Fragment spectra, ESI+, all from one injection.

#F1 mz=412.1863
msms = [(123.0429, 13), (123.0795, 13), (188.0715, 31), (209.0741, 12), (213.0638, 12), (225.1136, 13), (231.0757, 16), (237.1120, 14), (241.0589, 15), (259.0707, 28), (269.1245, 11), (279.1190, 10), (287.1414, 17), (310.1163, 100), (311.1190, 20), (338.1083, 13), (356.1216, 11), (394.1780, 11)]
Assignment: Likely formula C22H25N3O5 ([M+H]+, ion C22H26N3O5+). Eluted at 3.4 min.

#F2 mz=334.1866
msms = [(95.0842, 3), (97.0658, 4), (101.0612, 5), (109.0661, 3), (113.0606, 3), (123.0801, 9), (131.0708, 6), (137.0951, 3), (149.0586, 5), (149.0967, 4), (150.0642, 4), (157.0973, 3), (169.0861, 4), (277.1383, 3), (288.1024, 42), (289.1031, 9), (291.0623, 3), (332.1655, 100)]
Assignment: Tentative composition C15H28NO7+. This spectrum alone may not be enough to confirm it. Much of the strong signal is not assigned to this ion. Eluted at 3.6 min.

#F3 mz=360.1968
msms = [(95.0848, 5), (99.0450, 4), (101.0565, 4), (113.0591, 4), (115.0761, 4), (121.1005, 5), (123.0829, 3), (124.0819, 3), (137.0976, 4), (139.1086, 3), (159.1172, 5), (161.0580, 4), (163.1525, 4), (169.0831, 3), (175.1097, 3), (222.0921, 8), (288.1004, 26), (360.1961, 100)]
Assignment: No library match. No formula scored well. Small ions: 121.1005 C9H13+, 113.0591 C6H9O2+, 95.0848 C7H11+. Eluted at 4.1 min.

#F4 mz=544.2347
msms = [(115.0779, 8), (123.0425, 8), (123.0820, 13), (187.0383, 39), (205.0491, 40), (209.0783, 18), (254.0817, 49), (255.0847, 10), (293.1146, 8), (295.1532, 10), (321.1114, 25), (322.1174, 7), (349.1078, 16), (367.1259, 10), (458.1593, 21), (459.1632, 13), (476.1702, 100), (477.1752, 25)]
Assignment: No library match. No formula scored well. Precursor loses C5H8 to 476.1702. Eluted at 4.1 min.

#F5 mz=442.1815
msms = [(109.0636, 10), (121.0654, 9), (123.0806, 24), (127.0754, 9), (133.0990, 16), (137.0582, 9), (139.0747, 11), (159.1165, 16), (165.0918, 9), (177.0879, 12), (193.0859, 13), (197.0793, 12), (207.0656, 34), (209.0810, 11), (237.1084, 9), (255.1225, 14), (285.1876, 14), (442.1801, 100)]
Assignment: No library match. No formula scored well. Small ions: 159.1165 C12H15+, 127.0754 C7H11O2+. Eluted at 4.1 min.

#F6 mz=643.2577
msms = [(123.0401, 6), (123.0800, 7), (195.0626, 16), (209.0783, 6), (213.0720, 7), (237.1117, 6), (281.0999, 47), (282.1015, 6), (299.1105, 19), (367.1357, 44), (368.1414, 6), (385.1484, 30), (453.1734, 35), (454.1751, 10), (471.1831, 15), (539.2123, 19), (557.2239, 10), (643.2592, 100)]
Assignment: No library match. No formula scored well. Eluted at 4.2 min.

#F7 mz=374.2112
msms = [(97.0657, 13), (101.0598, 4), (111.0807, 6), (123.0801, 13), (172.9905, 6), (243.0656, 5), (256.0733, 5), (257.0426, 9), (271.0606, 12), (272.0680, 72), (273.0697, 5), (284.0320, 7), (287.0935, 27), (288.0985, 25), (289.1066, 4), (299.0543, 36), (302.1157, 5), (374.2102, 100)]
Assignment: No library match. No formula scored well. Small ions: 101.0598 C5H9O2+. Eluted at 4.3 min.

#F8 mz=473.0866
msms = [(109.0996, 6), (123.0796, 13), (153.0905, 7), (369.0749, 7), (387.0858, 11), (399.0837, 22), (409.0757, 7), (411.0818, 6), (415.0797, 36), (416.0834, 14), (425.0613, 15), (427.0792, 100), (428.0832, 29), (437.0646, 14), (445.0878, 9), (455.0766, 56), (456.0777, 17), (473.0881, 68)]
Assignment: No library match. No formula scored well. Precursor loses 2 H2O to 437.0646, CH2O2 to 427.0792, C3H2O3 to 387.0858. Eluted at 4.5 min.

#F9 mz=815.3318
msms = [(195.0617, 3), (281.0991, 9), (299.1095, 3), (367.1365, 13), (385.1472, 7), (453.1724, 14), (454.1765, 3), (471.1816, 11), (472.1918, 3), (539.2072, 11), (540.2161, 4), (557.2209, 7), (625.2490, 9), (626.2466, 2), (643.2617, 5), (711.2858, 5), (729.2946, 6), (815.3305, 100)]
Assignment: [M+Na]+ of C36H56O19, probably CC(O)CC(=O)OC(C)CC(=O)OC(C)CC(=O)OC(C)CC(=O)OC(C)CC(=O)OC(C)CC(=O)OC(C)CC(=O)OC(C)CC(=O)OC(C)CC(=O)O. Likely class: Carboxylic acids and derivatives. Eluted at 4.6 min.
Peak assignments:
- 195.0617: C8H12NaO4+
- 281.0991: C12H18NaO6+
- 299.1095: C12H20NaO7+
- 471.1816: C20H32NaO11+
- 539.2072: C24H36NaO12+
- 540.2161: C24H37NaO12+•
- 557.2209: C26H37O13+
- 625.2490: C30H41O14+
- 711.2858: C34H47O16+
- 729.2946: C34H49O17+ loss of C2H7NaO2
- 815.3305: C36H56NaO19+ (precursor)
Chance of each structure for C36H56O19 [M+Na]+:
- CC(O)CC(=O)OC(C)CC(=O)OC(C)CC(=O)OC(C)CC(=O)OC(C)CC(=O)OC(C)CC(=O)OC(C)CC(=O)OC(C)CC(=O)OC(C)CC(=O)O: 0.75
- something else: 0.25

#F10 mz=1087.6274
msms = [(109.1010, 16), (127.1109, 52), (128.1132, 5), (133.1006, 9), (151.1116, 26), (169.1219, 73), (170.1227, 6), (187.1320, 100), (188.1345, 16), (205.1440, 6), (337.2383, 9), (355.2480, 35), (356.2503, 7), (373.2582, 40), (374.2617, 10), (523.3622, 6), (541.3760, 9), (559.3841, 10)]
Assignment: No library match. No formula scored well. Small ions: 169.1219 C10H17O2+, 151.1116 C10H15O+, 133.1006 C10H13+, 109.1010 C8H13+. Eluted at 4.8 min.

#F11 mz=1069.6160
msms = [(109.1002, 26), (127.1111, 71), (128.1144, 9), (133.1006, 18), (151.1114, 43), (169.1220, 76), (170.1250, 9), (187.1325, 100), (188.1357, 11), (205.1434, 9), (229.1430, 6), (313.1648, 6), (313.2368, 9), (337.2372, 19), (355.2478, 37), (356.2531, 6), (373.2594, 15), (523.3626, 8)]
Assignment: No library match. No formula scored well. Small ions: 169.1220 C10H17O2+, 151.1114 C10H15O+, 133.1006 C10H13+, 127.1111 C8H15O+. Eluted at 4.8 min.

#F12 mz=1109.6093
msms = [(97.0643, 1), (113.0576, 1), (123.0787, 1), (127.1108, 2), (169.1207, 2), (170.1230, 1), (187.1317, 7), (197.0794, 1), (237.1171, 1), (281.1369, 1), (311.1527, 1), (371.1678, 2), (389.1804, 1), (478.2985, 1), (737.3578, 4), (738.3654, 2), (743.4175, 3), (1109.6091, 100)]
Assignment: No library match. No formula scored well. Small ions: 97.0643 C6H9O+. Eluted at 4.8 min.

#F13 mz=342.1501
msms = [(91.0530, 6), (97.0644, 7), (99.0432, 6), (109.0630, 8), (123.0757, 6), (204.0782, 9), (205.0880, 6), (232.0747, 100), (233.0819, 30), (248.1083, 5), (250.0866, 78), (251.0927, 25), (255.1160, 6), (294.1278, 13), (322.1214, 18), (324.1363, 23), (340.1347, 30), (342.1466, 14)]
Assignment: Likely formula C23H19NO2 ([M+H]+, ion C23H20NO2+). Eluted at 5.0 min.
Peak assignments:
- 91.0530: C7H7+
- 97.0644: C6H9O+
- 99.0432: C5H7O2+
- 232.0747: C16H10NO+
- 233.0819: C16H11NO+•
- 255.1160: C20H15+ loss of C3H5NO2
- 294.1278: C22H16N+ loss of CH4O2
- 324.1363: C23H18NO+ loss of H2O
- 342.1466: C23H20NO2+ (precursor)

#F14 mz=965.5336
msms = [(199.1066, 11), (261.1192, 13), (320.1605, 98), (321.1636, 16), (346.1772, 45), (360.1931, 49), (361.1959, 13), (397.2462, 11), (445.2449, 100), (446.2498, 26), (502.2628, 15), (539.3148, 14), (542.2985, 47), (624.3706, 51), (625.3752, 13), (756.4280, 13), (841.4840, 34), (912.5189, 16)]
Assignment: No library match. No formula scored well. Eluted at 5.1 min.

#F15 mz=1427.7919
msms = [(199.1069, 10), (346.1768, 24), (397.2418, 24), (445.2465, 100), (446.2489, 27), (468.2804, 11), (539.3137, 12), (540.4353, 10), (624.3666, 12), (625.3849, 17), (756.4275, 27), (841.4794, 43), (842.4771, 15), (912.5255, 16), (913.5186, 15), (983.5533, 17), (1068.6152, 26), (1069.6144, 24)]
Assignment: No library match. No formula scored well. Eluted at 5.3 min.

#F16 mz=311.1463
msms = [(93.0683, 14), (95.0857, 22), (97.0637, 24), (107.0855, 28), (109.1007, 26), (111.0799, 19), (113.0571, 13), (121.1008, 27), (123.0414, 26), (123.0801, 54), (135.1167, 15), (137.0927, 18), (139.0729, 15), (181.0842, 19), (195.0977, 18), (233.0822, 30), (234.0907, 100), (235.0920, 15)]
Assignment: Tentative composition C14H24NaO6+. Eluted at 5.3 min.
Peak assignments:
- 95.0857: C7H11+
- 97.0637: C6H9O+
- 107.0855: C8H11+
- 109.1007: C8H13+
- 111.0799: C7H11O+
- 113.0571: C4H10NaO2+
- 121.1008: C9H13+
- 135.1167: C10H15+
- 137.0927: C7H14NaO+
- 139.0729: C6H12NaO2+
- 195.0977: C9H16NaO3+

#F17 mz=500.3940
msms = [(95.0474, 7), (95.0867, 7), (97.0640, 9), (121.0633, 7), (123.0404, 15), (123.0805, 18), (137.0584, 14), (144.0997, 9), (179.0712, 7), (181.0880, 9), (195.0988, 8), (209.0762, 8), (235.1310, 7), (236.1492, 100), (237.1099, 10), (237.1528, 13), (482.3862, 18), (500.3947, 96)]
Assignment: Likely formula C28H53NO6 ([M+H]+, ion C28H54NO6+). Eluted at 5.4 min.
Peak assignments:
- 97.0640: C6H9O+
- 236.1492: C10H22NO5+
- 500.3947: C28H54NO6+ (precursor)

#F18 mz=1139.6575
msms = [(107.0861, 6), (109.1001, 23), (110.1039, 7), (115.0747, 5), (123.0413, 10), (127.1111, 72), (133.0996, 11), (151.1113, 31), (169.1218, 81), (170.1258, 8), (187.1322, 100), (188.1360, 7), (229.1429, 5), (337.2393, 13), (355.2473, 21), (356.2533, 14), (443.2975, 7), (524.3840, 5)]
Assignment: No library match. No formula scored well. Small ions: 169.1218 C10H17O2+, 151.1113 C10H15O+, 127.1111 C8H15O+, 115.0747 C6H11O2+. Eluted at 5.4 min.

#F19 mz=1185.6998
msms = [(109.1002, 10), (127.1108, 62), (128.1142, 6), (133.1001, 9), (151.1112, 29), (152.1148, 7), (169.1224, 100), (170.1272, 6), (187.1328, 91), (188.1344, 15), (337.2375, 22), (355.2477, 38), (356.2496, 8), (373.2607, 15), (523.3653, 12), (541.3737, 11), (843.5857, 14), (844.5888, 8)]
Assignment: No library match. No formula scored well. Small ions: 169.1224 C10H17O2+, 151.1112 C10H15O+, 109.1002 C8H13+. Eluted at 5.6 min.

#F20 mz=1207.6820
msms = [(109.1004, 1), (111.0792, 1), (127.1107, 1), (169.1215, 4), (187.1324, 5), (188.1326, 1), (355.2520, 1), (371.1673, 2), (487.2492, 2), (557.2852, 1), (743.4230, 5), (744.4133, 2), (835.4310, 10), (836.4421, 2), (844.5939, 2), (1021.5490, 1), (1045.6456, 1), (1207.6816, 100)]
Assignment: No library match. No formula scored well. Small ions: 169.1215 C10H17O2+, 109.1004 C8H13+. Eluted at 5.7 min.

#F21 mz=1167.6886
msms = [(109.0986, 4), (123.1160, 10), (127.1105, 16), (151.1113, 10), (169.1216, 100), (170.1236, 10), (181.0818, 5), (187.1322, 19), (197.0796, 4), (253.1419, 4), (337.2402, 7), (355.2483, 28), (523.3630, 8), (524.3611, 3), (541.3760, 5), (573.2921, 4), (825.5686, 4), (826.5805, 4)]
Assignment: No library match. No formula scored well. Small ions: 169.1216 C10H17O2+, 151.1113 C10H15O+, 123.1160 C9H15+. Eluted at 5.9 min.

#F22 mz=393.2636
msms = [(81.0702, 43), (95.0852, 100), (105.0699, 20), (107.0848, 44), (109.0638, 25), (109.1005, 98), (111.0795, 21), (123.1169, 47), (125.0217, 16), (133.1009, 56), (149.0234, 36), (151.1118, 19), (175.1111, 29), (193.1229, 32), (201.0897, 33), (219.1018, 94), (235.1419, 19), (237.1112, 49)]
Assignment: Likely formula C23H36O5 ([M+H]+, ion C23H37O5+). A better scan would help confirm this. Eluted at 6.1 min.
Peak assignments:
- 81.0702: C6H9+
- 95.0852: C7H11+
- 105.0699: C8H9+
- 107.0848: C8H11+
- 109.0638: C7H9O+
- 109.1005: C8H13+
- 111.0795: C7H11O+
- 123.1169: C9H15+
- 133.1009: C10H13+
- 149.0234: C8H5O3+
- 151.1118: C10H15O+
- 175.1111: C12H15O+
- 201.0897: C13H13O2+
- 219.1018: C13H15O3+
- 237.1112: C13H17O4+

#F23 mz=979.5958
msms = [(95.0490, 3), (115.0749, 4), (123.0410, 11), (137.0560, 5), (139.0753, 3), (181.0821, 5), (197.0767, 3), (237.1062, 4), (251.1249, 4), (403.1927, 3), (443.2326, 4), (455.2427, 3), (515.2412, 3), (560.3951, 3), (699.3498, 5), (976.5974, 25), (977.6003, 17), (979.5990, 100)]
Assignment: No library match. No formula scored well. Small ions: 139.0753 C8H11O2+, 115.0749 C6H11O2+, 95.0490 C6H7O+. Eluted at 6.7 min.

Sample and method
Organism: Trichosporiella cerebriformis
Acquired on: impact HD
Preparation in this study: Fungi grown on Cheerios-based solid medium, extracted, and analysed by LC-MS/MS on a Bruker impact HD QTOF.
This injection: material: fungal culture extract; medium: Cheerios-based medium
Title: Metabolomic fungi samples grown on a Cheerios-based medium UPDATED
Tags: Metabolomic, fungi, Microbes, Cheerios
Accession: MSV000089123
